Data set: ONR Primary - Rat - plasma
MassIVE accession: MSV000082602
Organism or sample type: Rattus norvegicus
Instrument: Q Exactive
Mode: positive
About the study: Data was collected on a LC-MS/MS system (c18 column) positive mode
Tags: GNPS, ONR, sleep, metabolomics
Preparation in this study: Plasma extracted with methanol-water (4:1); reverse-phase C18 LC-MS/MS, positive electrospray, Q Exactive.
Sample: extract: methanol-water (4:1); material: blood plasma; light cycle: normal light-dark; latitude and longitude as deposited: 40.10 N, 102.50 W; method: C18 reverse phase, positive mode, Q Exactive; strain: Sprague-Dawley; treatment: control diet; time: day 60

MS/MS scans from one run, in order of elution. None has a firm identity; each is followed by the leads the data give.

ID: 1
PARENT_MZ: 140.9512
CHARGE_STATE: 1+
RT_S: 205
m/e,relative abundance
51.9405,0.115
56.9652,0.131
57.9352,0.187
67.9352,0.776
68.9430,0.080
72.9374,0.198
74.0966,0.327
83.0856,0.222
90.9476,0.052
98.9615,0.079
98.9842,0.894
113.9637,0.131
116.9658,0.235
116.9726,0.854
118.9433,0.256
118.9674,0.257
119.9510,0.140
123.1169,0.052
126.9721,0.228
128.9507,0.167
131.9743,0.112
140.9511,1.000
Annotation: Reads as inorganic or metal-containing ion.

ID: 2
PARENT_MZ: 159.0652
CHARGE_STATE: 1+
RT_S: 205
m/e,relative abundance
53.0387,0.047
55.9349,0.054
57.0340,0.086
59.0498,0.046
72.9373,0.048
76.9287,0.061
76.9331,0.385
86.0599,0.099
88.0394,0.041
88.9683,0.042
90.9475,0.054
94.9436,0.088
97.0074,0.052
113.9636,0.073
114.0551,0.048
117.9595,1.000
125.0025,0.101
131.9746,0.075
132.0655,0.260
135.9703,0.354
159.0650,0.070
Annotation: Reads as inorganic or metal-containing ion.

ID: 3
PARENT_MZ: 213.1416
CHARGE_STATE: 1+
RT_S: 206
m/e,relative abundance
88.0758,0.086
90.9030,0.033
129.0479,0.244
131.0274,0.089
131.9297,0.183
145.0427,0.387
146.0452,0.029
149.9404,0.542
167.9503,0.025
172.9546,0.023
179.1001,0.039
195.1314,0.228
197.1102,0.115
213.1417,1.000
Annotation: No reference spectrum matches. No confident formula. Precursor loses H2O to 195.1314.

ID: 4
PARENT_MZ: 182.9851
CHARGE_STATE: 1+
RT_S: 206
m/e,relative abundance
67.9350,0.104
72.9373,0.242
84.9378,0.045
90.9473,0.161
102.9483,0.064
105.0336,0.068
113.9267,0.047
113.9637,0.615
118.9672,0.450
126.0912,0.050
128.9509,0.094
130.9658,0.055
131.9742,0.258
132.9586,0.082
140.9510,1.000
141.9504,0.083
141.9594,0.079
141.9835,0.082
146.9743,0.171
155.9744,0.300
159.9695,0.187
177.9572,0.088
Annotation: Reads as inorganic or metal-containing ion.

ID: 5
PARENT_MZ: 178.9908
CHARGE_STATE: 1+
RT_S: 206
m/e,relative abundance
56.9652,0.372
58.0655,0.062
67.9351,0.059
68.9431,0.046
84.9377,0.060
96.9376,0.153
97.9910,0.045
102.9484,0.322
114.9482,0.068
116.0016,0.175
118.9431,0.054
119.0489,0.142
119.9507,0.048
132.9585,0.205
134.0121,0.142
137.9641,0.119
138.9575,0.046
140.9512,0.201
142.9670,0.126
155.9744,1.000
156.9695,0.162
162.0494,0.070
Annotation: Reads as inorganic or metal-containing ion.

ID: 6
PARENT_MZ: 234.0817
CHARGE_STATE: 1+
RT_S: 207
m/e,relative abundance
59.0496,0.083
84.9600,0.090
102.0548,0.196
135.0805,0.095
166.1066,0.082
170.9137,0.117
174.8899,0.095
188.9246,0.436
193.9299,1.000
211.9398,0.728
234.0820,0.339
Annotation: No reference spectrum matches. No confident formula.

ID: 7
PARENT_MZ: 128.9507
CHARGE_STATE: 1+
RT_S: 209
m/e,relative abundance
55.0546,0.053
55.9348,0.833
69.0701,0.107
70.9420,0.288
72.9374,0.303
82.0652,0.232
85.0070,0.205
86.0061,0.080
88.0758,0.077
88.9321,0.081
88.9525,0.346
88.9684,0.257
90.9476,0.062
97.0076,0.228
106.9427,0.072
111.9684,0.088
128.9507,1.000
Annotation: Reads as inorganic or metal-containing ion.

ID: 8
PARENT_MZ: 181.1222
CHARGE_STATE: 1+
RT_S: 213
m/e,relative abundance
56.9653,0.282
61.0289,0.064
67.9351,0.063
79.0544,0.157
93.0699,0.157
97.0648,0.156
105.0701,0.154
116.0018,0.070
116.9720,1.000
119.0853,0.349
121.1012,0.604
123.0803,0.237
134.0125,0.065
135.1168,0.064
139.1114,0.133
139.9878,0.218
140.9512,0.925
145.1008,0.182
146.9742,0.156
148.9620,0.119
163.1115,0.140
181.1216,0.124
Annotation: Peaks explained: 145.1008 C11H13+, 123.0803 C8H11O+, 121.1012 C9H13+, 119.0853 C9H11+. Ion formula C11H17O2+; adduct and structure open. Some main peaks are unassigned, so the spectrum may be mixed.
